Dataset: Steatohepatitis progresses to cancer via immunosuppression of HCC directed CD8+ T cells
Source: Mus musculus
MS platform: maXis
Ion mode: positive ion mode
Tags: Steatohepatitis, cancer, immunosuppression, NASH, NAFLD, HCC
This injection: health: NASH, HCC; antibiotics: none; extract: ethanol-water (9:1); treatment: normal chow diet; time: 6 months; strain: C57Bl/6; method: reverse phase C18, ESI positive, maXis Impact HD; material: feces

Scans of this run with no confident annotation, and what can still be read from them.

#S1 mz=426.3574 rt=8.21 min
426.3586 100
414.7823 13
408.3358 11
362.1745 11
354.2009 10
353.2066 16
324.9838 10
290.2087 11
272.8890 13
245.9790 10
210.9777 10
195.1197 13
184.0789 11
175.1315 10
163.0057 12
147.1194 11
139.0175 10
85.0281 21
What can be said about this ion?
The ion is C25H48NO4+. A better scan would help confirm this.

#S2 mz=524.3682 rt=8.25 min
524.3719 49 precursor
522.3567 5
519.7383 7
506.3611 6 C26H53NO6P+ (H2O lost)
498.4886 9
468.1794 5
467.2151 5
429.4472 5
429.2024 8
421.2679 5 C21H42O6P+
342.3096 7
341.3047 36 C21H41O3+
285.2770 5 C18H37O2+
184.0729 100 C5H15NO4P+
173.0257 7
164.0070 4
124.9986 5 C2H6O4P+
88.0384 4 C3H6NO2+
Annotation?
Best ion formula, uncertain: C26H55NO7P+.

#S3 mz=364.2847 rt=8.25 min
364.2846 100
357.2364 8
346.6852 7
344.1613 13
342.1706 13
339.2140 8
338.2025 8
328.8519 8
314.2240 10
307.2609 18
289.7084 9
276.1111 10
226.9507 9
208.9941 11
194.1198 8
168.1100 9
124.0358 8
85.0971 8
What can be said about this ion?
The ion is C20H39NNaO3+. Another ion of the same compound would help confirm this.
